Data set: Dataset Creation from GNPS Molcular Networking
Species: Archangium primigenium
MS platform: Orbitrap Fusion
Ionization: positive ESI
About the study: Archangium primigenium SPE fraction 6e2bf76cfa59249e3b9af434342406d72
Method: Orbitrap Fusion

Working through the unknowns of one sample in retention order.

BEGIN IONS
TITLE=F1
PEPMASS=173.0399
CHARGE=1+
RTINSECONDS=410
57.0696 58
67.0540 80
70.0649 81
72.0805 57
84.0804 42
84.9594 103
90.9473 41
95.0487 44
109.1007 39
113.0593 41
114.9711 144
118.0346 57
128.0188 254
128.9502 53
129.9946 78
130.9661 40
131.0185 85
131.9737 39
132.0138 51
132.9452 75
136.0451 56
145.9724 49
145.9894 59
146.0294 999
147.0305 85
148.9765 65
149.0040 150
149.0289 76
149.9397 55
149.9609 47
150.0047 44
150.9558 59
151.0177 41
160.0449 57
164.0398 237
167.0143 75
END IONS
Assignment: Losses from the precursor: HCN to 146.0294, CH3NO to 128.0188.

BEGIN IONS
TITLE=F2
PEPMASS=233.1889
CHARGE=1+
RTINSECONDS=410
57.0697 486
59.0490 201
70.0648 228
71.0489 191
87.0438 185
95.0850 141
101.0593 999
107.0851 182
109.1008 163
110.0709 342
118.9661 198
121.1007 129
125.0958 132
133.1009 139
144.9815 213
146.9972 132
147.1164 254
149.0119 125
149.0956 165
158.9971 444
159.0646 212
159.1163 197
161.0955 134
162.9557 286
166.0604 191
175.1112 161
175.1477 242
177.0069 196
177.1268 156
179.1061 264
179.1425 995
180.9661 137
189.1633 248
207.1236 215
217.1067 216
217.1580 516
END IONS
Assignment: Losses from the precursor: C4H8 to 177.1268. Low-mass fragments fit 159.1163 C12H15+, 149.0956 C10H13O+, 147.1164 C11H15+, 133.1009 C10H13+, 125.0958 C8H13O+, 121.1007 C9H13+, 109.1008 C8H13+, 107.0851 C8H11+, 95.0850 C7H11+, 71.0489 C4H7O+, 59.0490 C3H7O+, 57.0697 C4H9+.

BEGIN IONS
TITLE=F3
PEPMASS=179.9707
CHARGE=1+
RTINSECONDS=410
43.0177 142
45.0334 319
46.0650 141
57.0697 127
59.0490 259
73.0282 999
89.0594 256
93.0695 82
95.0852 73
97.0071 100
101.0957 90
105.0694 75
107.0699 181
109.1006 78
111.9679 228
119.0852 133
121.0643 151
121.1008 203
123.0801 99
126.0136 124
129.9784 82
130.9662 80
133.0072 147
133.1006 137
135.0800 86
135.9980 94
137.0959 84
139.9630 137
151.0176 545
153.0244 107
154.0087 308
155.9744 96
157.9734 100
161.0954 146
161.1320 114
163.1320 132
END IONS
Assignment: Low-mass fragments fit 43.0177 C2H3O+.

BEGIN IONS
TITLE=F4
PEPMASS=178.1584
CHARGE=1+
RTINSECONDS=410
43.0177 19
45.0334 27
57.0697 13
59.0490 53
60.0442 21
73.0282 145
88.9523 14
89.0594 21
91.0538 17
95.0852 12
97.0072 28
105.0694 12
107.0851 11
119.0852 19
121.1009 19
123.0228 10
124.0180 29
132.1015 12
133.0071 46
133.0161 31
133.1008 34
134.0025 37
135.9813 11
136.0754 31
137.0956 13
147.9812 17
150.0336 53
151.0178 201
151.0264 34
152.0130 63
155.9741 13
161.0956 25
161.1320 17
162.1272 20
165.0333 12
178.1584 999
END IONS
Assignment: Ion C12H20N+, likely [M+H]+ of C12H19N; structure open.

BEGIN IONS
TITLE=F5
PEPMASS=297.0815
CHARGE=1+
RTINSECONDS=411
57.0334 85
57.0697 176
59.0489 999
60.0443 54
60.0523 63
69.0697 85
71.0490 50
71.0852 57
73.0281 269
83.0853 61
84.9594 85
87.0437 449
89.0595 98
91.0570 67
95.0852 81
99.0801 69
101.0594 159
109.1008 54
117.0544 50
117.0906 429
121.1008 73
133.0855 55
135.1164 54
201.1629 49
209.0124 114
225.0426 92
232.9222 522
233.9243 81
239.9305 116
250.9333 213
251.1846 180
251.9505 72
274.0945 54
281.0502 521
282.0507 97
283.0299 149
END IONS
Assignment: Low-mass fragments fit 133.0855 C6H13O3+, 101.0594 C5H9O2+, 95.0852 C7H11+, 89.0595 C4H9O2+, 87.0437 C4H7O2+, 83.0853 C6H11+, 73.0281 C3H5O2+, 71.0852 C5H11+, 71.0490 C4H7O+, 69.0697 C5H9+, 60.0443 C2H6NO+, 59.0489 C3H7O+, 57.0697 C4H9+, 57.0334 C3H5O+.

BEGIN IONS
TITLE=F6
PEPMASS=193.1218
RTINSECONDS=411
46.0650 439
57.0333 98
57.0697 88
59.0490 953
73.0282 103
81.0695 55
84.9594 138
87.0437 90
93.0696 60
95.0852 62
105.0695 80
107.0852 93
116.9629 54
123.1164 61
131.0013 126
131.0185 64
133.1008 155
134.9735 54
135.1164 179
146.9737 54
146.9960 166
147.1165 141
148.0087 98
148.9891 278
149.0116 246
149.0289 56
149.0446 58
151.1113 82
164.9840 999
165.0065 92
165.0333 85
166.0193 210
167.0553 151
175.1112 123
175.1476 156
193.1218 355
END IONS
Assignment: Ion C12H17O2+, likely [M+H]+ of C12H16O2; structure open. Some main peaks are unassigned, so the spectrum may be mixed.

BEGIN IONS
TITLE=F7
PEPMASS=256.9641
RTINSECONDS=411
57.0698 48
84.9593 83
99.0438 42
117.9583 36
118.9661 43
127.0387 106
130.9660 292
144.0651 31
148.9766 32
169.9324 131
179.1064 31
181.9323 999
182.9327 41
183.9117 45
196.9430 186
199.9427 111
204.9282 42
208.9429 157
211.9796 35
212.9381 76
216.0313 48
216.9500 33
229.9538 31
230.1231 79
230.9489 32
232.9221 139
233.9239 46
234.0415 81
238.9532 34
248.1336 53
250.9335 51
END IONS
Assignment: Likely inorganic or metal-containing ion.

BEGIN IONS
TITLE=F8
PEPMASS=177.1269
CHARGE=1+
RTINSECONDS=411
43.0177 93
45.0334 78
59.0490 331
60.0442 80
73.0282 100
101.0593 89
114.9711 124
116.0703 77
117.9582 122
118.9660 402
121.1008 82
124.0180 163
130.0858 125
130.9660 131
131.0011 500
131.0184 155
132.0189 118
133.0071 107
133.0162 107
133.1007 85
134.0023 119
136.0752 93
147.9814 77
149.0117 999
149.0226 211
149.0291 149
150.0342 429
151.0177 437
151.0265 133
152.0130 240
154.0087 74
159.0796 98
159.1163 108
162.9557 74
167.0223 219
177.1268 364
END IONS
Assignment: Ion formula probably C12H17O+. A better scan would help confirm this. Some main peaks are unassigned, so the spectrum may be mixed.

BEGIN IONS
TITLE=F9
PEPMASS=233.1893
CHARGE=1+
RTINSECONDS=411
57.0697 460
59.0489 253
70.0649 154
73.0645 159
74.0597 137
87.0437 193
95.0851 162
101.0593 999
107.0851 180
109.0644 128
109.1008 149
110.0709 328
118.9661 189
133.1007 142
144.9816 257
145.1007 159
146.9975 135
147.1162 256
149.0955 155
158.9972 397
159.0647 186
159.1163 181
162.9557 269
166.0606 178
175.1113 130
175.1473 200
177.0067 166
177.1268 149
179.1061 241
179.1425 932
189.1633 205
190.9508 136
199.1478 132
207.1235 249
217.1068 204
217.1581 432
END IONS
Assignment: Losses from the precursor: C4H8 to 177.1268. Low-mass fragments fit 159.1163 C12H15+, 149.0955 C10H13O+, 147.1162 C11H15+, 145.1007 C11H13+, 133.1007 C10H13+, 109.1008 C8H13+, 109.0644 C7H9O+, 107.0851 C8H11+, 95.0851 C7H11+, 73.0645 C4H9O+, 59.0489 C3H7O+, 57.0697 C4H9+.

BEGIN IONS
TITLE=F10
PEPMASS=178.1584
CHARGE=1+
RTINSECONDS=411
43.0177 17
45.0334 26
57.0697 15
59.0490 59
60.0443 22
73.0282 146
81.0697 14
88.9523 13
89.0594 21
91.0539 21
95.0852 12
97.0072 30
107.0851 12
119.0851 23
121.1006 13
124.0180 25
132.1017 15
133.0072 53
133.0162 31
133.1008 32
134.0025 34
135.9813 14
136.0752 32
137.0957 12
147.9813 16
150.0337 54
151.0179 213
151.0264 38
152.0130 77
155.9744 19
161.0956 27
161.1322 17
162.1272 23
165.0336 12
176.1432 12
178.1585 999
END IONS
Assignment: Ion C12H20N+, likely [M+H]+ of C12H19N; structure open.

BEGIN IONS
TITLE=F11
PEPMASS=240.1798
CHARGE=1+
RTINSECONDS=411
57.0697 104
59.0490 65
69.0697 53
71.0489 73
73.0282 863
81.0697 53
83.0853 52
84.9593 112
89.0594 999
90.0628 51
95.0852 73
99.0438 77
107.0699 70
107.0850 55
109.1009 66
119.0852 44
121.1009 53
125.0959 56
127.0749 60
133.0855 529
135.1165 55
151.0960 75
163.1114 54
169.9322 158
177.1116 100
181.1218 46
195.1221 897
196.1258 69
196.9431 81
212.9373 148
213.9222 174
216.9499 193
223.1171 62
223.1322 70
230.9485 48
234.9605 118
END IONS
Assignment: Ion C10H26NO5+, likely [M+NH4]+ of C10H22O5; structure open. A better scan would help confirm this.
Candidates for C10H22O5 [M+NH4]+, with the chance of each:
  3,6,9,12-Tetraoxatetradecan-1-ol, CCOCCOCCOCCOCCO (0.41)
  not listed (0.59)
Assigned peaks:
  195.1221 = C8H19O5+ (C2H7N lost)
  177.1116 = C8H17O4+ (C2H9NO lost)
  151.0960 = C6H15O4+ (C4H11NO lost)
  127.0749 = C7H11O2+
  125.0959 = C8H13O+
  121.1009 = C9H13+
  119.0852 = C9H11+
  109.1009 = C8H13+
  107.0850 = C8H11+
  107.0699 = C4H11O3+
  99.0438 = C5H7O2+
  95.0852 = C7H11+
  89.0594 = C4H9O2+
  83.0853 = C6H11+
  81.0697 = C6H9+
  73.0282 = C3H5O2+
  71.0489 = C4H7O+
  69.0697 = C5H9+
  59.0490 = C3H7O+
  57.0697 = C4H9+

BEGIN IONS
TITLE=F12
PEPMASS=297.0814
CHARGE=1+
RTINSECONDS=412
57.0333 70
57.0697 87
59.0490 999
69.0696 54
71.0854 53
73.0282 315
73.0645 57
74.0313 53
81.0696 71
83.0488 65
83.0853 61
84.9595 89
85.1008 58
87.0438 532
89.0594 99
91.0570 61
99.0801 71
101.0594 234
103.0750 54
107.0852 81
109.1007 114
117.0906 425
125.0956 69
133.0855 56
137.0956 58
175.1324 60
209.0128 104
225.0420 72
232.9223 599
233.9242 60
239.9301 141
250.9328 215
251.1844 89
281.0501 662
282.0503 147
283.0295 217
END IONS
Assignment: Low-mass fragments fit 133.0855 C6H13O3+, 103.0750 C5H11O2+, 101.0594 C5H9O2+, 89.0594 C4H9O2+, 87.0438 C4H7O2+, 85.1008 C6H13+, 83.0853 C6H11+, 83.0488 C5H7O+, 81.0696 C6H9+, 73.0645 C4H9O+, 73.0282 C3H5O2+, 71.0854 C5H11+, 69.0696 C5H9+, 59.0490 C3H7O+, 57.0697 C4H9+, 57.0333 C3H5O+.

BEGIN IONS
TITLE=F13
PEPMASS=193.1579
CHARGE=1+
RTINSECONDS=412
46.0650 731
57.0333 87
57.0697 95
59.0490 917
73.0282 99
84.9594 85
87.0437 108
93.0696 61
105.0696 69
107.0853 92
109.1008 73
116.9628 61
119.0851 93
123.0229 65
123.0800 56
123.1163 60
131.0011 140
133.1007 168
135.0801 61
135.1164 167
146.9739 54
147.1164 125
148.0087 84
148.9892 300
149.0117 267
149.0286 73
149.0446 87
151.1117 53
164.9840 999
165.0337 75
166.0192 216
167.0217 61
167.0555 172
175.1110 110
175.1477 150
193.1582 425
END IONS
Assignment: Ion C13H21O+, likely [M+H]+ of C13H20O; structure open. Some main peaks are unassigned, so the spectrum may be mixed.

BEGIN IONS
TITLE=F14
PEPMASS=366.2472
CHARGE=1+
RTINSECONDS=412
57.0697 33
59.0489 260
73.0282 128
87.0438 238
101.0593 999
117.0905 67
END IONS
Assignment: Ion C17H36NO7+, likely [M+NH4]+ of C17H32O7; structure open.
Assigned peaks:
  117.0905 = C6H13O2+
  101.0593 = C5H9O2+
  87.0438 = C4H7O2+
  73.0282 = C3H5O2+
  59.0489 = C3H7O+

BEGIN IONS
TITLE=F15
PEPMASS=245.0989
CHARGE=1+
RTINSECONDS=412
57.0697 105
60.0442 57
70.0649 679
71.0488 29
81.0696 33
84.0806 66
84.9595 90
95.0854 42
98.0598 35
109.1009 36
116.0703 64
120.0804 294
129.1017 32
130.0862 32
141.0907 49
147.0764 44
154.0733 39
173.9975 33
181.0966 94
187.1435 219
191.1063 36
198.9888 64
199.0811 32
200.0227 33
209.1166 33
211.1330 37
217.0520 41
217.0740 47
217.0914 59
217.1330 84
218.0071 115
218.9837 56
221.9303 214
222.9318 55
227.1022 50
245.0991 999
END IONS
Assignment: Low-mass fragments fit 120.0804 C8H10N+, 116.0703 C5H10NO2+, 98.0598 C5H8NO+, 95.0854 C7H11+, 84.0806 C5H10N+, 70.0649 C4H8N+, 60.0442 C2H6NO+, 57.0697 C4H9+. Often a marker: 120.0804 (phenylalanine immonium), 70.0649 (proline immonium); isomers are possible.

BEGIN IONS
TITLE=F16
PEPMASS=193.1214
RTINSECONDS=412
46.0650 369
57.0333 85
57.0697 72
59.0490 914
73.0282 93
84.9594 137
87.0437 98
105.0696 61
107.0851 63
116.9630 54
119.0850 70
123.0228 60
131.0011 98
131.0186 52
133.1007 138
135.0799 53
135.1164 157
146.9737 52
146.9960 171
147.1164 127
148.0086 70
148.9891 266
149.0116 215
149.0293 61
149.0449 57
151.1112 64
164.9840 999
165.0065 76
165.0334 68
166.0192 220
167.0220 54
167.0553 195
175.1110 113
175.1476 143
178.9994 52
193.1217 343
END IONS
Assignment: Ion C12H17O2+, likely [M+H]+ of C12H16O2; structure open. Some main peaks are unassigned, so the spectrum may be mixed.
